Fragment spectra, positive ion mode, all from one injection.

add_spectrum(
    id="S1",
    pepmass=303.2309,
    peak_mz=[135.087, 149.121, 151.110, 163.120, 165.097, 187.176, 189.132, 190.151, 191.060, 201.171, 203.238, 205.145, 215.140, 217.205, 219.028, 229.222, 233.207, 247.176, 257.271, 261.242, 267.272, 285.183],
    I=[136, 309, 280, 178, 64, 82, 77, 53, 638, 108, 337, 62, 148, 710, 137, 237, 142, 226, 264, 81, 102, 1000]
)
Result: Composition C20H31O2+; not identified further. A better scan would help confirm this. Much of the strong signal is not assigned to this ion. It comes off at 1469 s.

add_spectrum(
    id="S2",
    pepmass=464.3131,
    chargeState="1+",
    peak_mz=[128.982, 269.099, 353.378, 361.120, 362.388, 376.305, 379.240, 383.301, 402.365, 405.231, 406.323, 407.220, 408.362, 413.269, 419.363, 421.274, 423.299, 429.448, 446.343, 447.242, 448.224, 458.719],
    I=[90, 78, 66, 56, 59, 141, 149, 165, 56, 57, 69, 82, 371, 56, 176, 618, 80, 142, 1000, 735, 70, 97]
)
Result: Best ion formula, uncertain: C23H47NO6P+. A better scan would help confirm this. It comes off at 1472 s.

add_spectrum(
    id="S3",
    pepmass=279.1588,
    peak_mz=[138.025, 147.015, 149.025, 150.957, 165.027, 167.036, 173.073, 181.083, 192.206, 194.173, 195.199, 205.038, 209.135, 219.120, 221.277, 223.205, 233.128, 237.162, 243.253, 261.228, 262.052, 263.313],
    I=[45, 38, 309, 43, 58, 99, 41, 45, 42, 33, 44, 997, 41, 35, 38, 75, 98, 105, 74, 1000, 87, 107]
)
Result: Composition C16H23O4+; not identified further. A better scan would help confirm this. Much of the strong signal is not assigned to this ion. It comes off at 1477 s.

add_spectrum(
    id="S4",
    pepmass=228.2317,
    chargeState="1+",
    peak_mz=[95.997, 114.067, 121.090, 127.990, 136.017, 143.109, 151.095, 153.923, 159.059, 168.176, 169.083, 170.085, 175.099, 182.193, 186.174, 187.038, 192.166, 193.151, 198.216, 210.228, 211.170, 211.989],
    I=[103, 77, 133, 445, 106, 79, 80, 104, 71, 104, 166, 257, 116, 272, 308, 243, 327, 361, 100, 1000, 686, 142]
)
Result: Best ion formula, uncertain: C14H30NO+. It comes off at 1479 s.

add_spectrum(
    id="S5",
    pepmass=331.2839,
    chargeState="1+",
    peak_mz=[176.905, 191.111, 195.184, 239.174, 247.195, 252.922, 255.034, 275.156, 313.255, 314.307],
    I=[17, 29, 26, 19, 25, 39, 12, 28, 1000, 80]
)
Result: Best ion formula, uncertain: C19H39O4+. A better scan would help confirm this. Much of the strong signal is not assigned to this ion. It comes off at 1485 s.

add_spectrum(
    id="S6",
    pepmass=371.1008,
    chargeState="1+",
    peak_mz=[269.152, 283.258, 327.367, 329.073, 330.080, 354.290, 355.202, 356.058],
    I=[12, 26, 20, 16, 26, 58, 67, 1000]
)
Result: Reads as siloxane background ion. A better scan would help confirm this. It comes off at 1497 s.

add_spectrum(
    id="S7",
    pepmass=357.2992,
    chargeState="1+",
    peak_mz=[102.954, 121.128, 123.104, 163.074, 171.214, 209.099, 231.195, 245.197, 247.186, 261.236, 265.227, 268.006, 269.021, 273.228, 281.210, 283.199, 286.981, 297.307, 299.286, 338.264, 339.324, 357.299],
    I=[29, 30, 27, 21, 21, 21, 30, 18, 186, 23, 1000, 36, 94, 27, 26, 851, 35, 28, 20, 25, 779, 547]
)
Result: Best ion formula, uncertain: C21H41O4+. A better scan would help confirm this. Much of the strong signal is not assigned to this ion. It comes off at 1504 s.

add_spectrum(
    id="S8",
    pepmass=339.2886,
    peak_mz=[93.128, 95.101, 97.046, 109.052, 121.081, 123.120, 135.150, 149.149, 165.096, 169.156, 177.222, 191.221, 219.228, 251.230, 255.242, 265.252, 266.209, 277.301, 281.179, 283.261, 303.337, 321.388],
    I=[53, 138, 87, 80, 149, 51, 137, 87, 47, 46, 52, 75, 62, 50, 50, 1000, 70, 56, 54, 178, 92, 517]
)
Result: Ion C21H39O3+, likely [M+H]+ of C21H38O3; structure open. It comes off at 1507 s.

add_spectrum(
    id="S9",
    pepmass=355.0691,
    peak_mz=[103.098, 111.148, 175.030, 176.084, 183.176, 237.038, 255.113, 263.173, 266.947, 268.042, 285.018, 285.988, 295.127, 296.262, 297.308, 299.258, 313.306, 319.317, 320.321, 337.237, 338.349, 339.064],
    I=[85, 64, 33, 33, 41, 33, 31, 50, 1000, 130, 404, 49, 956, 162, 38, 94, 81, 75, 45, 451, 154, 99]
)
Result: Reads as siloxane background ion. A better scan would help confirm this. It comes off at 1509 s.

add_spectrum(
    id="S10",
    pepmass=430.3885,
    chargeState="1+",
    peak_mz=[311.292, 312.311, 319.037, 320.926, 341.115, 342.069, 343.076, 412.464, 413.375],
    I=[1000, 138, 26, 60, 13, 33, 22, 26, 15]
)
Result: Best ion formula, uncertain: C25H52NO4+. A better scan would help confirm this. It comes off at 1520 s.

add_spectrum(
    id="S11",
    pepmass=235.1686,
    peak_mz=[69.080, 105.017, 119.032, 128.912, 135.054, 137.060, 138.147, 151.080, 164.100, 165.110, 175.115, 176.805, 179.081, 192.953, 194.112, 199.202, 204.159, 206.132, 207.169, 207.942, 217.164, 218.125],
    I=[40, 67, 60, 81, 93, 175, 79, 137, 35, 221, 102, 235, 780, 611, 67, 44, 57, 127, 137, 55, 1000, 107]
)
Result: Best ion formula, uncertain: C15H23O2+. This spectrum alone may not be enough to confirm it. Much of the strong signal is not assigned to this ion. It comes off at 1521 s.

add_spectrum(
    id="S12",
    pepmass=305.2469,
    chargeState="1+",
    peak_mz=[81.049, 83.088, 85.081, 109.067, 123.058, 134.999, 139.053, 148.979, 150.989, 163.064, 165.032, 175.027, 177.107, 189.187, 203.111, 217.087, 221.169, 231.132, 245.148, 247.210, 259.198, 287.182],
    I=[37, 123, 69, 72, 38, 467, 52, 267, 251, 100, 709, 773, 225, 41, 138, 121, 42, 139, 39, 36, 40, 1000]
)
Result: Composition C20H33O2+; not identified further. A better scan would help confirm this. Much of the strong signal is not assigned to this ion. It comes off at 1527 s.

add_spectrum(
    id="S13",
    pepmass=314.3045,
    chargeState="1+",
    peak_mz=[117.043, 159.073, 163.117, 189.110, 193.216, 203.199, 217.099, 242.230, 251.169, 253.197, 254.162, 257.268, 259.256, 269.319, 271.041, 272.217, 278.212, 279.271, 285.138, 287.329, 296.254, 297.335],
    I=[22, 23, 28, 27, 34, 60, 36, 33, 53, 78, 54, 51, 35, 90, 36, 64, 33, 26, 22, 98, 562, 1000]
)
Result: Best ion formula, uncertain: C19H40NO2+. Much of the strong signal is not assigned to this ion. It comes off at 1530 s.

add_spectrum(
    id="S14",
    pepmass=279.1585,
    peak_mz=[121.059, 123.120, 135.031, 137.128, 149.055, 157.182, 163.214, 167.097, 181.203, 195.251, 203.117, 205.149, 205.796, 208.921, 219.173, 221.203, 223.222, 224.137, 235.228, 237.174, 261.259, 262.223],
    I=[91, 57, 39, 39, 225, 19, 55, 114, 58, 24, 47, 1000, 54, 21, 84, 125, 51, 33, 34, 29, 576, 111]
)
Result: Composition C16H23O4+; not identified further. A better scan would help confirm this. Much of the strong signal is not assigned to this ion. It comes off at 1538 s.

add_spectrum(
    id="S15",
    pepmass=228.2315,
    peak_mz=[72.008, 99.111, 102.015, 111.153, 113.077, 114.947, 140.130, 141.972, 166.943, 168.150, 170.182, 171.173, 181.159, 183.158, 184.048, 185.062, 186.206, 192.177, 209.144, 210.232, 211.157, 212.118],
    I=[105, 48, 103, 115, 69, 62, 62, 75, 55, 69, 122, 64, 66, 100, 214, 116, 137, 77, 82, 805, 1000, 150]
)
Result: Best ion formula, uncertain: C14H30NO+. It comes off at 1541 s.

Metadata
Source: Homo sapiens
MS platform: LTQ Orbitrap Velos
Material: Calu-3 2B4 cells
Method: lipidomics, positive mode
Treatment: MERS-CoV delta35 mutant infection
Time: 0 hours
Dataset: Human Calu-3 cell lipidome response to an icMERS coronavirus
